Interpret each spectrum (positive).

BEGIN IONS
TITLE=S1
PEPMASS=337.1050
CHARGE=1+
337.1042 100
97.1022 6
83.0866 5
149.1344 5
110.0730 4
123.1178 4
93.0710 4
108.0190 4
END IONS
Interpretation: Likely formula C18H18O5 ([M+Na]+, ion C18H18NaO5+). A better scan would help confirm this. Confidence 0.71. Retention 416 s.
Assigned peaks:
337.1042: precursor
97.1022: C7H13+
83.0866: C6H11+

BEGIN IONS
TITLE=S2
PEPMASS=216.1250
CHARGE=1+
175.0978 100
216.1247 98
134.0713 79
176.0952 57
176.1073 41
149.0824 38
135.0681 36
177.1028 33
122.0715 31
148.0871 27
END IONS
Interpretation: The ion is C11H14N5+. A better scan would help confirm this. Retention 417 s.

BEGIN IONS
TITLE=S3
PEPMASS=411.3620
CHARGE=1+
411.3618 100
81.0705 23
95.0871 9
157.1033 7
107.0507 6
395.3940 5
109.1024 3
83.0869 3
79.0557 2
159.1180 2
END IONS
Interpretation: Best ion formula, uncertain: C29H47O+. Retention 417 s.

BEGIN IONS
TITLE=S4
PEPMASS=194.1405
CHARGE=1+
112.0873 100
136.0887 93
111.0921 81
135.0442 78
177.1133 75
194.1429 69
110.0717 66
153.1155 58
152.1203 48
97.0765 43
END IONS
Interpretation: Precursor loses NH3 to 177.1133. Low-mass fragments fit 111.0921 C6H11N2+, 97.0765 C5H9N2+. No confident formula. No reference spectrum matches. Retention 418 s.

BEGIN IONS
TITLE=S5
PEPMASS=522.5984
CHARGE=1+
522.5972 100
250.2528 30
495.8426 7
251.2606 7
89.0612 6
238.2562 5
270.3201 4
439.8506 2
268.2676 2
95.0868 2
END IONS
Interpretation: Candidate ion formulas, none certain: C36H76N+ (23% of fragment height). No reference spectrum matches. Retention 419 s.

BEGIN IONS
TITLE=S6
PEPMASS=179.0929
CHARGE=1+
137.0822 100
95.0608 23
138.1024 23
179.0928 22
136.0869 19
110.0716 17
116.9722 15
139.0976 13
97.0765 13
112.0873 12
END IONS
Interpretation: Likely formula C8H10N4O ([M+H]+, ion C8H11N4O+). Confidence 0.83. Retention 419 s.
Assigned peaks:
179.0928: precursor
137.0822: C6H9N4+ loss of C2H2O
136.0869: C7H10N3+ loss of HNCO
112.0873: C5H10N3+ loss of C3HNO
110.0716: C5H8N3+ loss of C3H3NO
97.0765: C5H9N2+ loss of C3H2N2O
95.0608: C5H7N2+ loss of C3H4N2O

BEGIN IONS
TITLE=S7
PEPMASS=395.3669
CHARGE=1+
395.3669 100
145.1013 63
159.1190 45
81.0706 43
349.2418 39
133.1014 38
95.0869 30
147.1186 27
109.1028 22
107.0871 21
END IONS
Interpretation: The ion is C29H47+. Retention 419 s.

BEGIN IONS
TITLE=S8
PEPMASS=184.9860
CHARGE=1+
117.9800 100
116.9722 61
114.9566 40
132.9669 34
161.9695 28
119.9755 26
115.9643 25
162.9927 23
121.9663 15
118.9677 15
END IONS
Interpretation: Likely inorganic or metal-containing ion. Confidence 0.80. Retention 420 s.

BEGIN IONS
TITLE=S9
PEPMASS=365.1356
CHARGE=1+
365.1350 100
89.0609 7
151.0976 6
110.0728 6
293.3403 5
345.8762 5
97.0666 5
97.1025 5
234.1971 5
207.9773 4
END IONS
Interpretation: Best ion formula, uncertain: C20H22NaO5+. A better scan would help confirm this. Retention 421 s.

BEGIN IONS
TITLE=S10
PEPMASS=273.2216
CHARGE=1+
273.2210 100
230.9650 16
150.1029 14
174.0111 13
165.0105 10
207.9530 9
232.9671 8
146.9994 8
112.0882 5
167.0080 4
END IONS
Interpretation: Best ion formula, uncertain: C19H29O+. A better scan would help confirm this. Retention 422 s.

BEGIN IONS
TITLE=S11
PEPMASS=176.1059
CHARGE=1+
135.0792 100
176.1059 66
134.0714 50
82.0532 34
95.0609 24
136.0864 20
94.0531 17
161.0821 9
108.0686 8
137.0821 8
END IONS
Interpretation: Best ion formula, uncertain: C11H14NO+. A better scan would help confirm this. Retention 422 s.

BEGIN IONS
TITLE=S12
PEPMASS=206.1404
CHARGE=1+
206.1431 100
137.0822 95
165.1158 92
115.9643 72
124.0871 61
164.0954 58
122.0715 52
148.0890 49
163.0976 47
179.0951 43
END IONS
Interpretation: Low-mass fragments fit 124.0871 C6H10N3+, 122.0715 C6H8N3+. No confident formula. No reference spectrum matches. Retention 424 s.

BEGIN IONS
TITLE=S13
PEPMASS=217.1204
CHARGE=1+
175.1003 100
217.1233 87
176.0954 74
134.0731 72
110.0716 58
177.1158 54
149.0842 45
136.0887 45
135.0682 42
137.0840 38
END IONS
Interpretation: Low-mass fragments fit 110.0716 C5H8N3+. No confident formula. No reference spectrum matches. Retention 425 s.

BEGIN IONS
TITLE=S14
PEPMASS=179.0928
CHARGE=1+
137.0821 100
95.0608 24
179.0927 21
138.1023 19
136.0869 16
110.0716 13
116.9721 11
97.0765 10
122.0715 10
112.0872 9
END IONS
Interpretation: Likely formula C8H10N4O ([M+H]+, ion C8H11N4O+). Confidence 0.84. Retention 425 s.
Assigned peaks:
179.0927: precursor
137.0821: C6H9N4+ loss of C2H2O
136.0869: C7H10N3+ loss of HNCO
122.0715: C6H8N3+ loss of C2H3NO
112.0872: C5H10N3+ loss of C3HNO
110.0716: C5H8N3+ loss of C3H3NO
97.0765: C5H9N2+ loss of C3H2N2O
95.0608: C5H7N2+ loss of C3H4N2O

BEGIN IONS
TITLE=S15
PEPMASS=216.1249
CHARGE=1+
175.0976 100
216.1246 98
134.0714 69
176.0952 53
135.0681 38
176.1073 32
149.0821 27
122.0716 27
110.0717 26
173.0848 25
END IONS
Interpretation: The ion is C11H14N5+. A better scan would help confirm this. Retention 426 s.

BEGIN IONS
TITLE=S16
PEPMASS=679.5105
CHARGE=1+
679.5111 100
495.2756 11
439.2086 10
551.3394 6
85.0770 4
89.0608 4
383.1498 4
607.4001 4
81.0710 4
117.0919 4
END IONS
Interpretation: Low-mass fragments fit 117.0919 C6H13O2+. No confident formula. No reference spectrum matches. Retention 426 s.

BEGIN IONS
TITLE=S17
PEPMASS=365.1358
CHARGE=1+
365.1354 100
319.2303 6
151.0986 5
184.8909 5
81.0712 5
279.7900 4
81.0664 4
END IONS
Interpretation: Best ion formula, uncertain: C20H22NaO5+. A better scan would help confirm this. Retention 426 s.

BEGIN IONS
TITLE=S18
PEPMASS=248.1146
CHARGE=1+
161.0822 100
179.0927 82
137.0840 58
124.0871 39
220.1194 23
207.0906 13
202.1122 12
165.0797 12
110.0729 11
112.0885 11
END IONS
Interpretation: Best ion formula, uncertain: C11H14N5O2+. Confidence 0.61. Retention 427 s.
Assigned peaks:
220.1194: C10H14N5O+ loss of CO
179.0927: C8H11N4O+ loss of C3H3NO
165.0797: C9H11NO2+•
161.0822: C8H9N4+ loss of C3H5NO2
137.0840: C8H11NO+•
124.0871: C6H10N3+ loss of C5H4N2O2

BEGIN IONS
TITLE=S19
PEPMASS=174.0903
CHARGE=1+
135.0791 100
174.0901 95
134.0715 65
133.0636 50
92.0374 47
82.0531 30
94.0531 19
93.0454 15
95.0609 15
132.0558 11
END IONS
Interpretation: Low-mass fragments fit 134.0715 C7H8N3+, 132.0558 C7H6N3+. No confident formula. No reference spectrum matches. Retention 427 s.

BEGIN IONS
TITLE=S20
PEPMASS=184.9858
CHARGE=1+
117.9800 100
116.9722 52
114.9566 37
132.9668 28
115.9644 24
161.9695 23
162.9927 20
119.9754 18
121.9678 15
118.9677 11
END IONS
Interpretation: Likely inorganic or metal-containing ion. Confidence 0.80. Retention 427 s.

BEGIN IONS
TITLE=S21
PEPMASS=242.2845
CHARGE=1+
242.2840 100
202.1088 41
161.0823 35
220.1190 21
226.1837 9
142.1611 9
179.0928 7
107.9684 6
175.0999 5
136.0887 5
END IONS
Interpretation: Best ion formula, uncertain: C16H36N+. Retention 428 s.

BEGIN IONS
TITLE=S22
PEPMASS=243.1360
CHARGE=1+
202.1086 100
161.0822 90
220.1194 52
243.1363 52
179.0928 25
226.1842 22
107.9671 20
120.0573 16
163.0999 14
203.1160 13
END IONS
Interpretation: The ion is C12H15N6+. Another ion of the same compound would help confirm this. Retention 428 s.

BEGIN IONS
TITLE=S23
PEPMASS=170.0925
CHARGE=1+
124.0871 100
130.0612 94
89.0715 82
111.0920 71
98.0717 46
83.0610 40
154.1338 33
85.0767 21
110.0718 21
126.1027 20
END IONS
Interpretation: Likely formula C7H11N3O2 ([M+H]+, ion C7H12N3O2+). Confidence 0.82. Retention 428 s.
Assigned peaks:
130.0612: C4H8N3O2+ loss of C3H4
126.1027: C6H12N3+ loss of CO2
124.0871: C6H10N3+ loss of CH2O2
111.0920: C6H11N2+ loss of CHNO2
110.0718: C5H8N3+ loss of C2H4O2
98.0717: C4H8N3+ loss of C3H4O2
89.0715: C3H9N2O+ loss of C4H3NO
85.0767: C4H9N2+ loss of C3H3NO2
83.0610: C4H7N2+ loss of C3H5NO2

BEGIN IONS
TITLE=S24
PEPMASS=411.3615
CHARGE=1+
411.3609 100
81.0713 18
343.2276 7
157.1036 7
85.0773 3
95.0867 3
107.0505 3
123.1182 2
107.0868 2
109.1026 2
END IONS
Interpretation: Best ion formula, uncertain: C29H47O+. A better scan would help confirm this. Retention 430 s.

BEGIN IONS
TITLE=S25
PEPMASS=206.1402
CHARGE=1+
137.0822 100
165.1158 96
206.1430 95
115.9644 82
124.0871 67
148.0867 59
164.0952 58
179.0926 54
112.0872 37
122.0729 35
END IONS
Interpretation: Low-mass fragments fit 148.0867 C8H10N3+, 124.0871 C6H10N3+, 112.0872 C5H10N3+. No confident formula. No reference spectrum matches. Retention 430 s.

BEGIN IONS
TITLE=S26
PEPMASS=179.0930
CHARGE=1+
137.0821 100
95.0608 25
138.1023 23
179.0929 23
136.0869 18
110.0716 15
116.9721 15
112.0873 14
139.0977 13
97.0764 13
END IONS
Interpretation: Likely formula C8H10N4O ([M+H]+, ion C8H11N4O+). Confidence 0.83. Retention 431 s.
Assigned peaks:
179.0929: precursor
137.0821: C6H9N4+ loss of C2H2O
136.0869: C7H10N3+ loss of HNCO
112.0873: C5H10N3+ loss of C3HNO
110.0716: C5H8N3+ loss of C3H3NO
97.0764: C5H9N2+ loss of C3H2N2O
95.0608: C5H7N2+ loss of C3H4N2O

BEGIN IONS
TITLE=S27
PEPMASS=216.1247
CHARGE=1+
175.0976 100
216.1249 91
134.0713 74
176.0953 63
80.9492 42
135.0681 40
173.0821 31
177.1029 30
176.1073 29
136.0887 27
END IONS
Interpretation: The ion is C11H14N5+. A better scan would help confirm this. Retention 432 s.

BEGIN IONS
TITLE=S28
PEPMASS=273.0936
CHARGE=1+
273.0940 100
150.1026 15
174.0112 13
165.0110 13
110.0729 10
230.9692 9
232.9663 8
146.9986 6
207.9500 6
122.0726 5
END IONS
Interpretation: No confident formula. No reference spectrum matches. Retention 432 s.

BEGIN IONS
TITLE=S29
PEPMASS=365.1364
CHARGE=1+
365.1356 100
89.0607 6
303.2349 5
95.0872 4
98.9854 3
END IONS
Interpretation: Best ion formula, uncertain: C20H22NaO5+. A better scan would help confirm this. Retention 432 s.

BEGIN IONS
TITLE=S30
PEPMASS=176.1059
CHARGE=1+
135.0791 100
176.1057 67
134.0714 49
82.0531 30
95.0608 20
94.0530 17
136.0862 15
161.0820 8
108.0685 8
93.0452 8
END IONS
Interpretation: Low-mass fragments fit 134.0714 C7H8N3+. No confident formula. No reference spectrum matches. Retention 433 s.

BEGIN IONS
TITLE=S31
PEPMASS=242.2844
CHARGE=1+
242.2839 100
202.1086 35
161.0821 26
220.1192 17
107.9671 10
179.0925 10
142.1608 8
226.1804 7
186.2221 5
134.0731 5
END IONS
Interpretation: Best ion formula, uncertain: C16H36N+. Retention 434 s.

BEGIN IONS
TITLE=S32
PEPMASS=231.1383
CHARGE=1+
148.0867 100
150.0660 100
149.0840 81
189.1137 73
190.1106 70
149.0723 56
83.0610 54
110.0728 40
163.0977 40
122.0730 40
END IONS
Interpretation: Low-mass fragments fit 83.0610 C4H7N2+. No confident formula. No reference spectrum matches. Retention 434 s.

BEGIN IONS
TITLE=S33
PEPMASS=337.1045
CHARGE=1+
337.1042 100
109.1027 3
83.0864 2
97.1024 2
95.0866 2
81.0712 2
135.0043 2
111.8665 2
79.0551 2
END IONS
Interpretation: Best ion formula, uncertain: C18H18NaO5+. Retention 436 s.

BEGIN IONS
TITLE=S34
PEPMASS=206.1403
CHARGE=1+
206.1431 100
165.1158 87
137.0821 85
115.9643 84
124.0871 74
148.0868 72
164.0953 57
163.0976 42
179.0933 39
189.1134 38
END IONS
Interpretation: Precursor loses NH3 to 189.1134. Low-mass fragments fit 148.0868 C8H10N3+, 124.0871 C6H10N3+. No confident formula. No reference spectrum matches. Retention 437 s.

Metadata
Listed for the study as a whole: Homo sapiens, environmental samples
Instrument: Orbitrap (Q-Exactive)
Study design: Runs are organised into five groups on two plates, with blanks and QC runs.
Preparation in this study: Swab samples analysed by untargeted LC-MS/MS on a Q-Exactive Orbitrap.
Sample metadata: material: swab
Accession: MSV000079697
